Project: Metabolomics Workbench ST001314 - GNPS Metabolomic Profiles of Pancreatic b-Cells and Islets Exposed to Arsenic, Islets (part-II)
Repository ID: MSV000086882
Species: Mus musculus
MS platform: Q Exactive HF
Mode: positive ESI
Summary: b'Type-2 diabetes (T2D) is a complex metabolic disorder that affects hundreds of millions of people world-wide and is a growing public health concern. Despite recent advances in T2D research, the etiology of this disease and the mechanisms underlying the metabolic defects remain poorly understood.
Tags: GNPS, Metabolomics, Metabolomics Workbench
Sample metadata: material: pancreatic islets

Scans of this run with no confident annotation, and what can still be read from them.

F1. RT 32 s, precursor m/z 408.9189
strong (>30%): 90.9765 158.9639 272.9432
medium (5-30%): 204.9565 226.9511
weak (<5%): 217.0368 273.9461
Reads as inorganic or metal-containing ion. Estimated probability 0.80.

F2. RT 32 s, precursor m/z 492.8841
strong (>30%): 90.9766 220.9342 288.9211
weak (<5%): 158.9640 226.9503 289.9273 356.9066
Reads as inorganic or metal-containing ion. Estimated probability 0.80.

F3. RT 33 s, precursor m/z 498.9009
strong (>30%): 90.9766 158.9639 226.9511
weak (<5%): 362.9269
Likely salt cluster ion: C7H3O10F6Na6+. Estimated probability 0.96.

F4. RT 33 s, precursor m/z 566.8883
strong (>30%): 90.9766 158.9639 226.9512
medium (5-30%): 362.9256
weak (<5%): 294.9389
Reads as inorganic or metal-containing ion. Estimated probability 0.80.

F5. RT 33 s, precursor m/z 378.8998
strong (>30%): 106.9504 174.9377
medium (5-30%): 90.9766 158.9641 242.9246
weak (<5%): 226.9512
Reads as inorganic or metal-containing ion. Estimated probability 0.80.

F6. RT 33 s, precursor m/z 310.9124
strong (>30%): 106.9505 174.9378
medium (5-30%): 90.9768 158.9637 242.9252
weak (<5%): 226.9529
Reads as inorganic or metal-containing ion. Estimated probability 0.80.

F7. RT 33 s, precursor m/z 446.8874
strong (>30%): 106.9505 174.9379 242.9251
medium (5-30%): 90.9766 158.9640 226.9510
Reads as inorganic or metal-containing ion. Estimated probability 0.80.

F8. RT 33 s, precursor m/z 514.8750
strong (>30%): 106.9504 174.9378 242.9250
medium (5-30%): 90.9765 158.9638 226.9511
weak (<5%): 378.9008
Reads as inorganic or metal-containing ion. Estimated probability 0.80.

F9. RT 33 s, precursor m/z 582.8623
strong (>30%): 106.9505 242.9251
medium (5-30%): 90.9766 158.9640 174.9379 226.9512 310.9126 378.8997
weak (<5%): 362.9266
Reads as inorganic or metal-containing ion. Estimated probability 0.80.

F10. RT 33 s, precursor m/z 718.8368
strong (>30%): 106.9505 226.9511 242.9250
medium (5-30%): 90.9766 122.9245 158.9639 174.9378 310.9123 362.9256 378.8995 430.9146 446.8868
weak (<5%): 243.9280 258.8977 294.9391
Likely salt cluster ion: C10H10O20Na10K+. Estimated probability 0.83.

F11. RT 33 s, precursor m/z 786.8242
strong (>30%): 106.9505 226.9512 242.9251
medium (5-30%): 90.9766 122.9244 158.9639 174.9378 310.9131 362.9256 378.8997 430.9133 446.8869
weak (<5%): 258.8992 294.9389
Likely salt cluster ion: C11H7O18F6Na9K+. Estimated probability 0.91.

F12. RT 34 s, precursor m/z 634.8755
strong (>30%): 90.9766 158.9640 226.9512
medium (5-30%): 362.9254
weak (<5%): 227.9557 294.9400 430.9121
Reads as inorganic or metal-containing ion. Estimated probability 0.80.

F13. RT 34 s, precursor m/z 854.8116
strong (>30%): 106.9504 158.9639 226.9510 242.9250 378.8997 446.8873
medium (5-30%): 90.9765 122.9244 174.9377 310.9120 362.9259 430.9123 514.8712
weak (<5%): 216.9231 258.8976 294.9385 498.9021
Likely salt cluster ion: C12H12O24Na12K+. Estimated probability 0.93.

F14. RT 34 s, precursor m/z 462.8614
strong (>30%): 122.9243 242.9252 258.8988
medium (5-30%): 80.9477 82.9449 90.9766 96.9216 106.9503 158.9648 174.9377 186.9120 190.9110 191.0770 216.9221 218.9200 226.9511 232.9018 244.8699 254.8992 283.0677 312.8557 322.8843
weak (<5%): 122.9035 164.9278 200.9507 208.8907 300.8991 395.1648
Reads as inorganic or metal-containing ion. Estimated probability 0.65.

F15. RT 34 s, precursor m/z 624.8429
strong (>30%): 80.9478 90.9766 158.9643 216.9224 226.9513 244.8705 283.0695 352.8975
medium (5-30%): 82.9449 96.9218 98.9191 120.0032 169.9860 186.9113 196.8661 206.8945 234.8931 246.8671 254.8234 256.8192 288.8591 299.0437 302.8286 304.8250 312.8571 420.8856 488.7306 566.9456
Reads as inorganic or metal-containing ion. Estimated probability 0.80.

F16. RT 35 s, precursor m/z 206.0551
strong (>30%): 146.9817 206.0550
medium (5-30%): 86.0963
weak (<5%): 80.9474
Likely Phosphocholine, C[N+](C)(C)CCOP(=O)([O-])O (C5H14NO4P, [M+Na]+). Class: Organic phosphoric acids and derivatives. Estimated probability 0.72.
Ranked candidates for C5H14NO4P [M+Na]+: Phosphocholine, C[N+](C)(C)CCOP(=O)([O-])O 0.72 | none of these 0.28
Annotated peaks: 86.0963 = C5H12N+ | 146.9817 = C2H5NaO4P+ (loss of C3H9N) | 206.0550 = C5H14NNaO4P+ (precursor)

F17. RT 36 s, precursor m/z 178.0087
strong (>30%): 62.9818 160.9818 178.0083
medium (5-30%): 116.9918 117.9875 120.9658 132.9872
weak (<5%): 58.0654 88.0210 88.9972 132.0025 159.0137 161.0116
Reads as inorganic or metal-containing ion. Estimated probability 0.80.

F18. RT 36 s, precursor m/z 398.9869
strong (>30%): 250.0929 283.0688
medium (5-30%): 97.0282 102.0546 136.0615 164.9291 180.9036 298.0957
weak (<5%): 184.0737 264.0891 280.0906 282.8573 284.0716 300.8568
No formula scored well. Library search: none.

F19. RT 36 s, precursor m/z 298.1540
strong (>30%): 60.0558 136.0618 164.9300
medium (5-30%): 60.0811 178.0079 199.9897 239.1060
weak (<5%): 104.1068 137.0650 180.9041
No formula scored well. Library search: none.
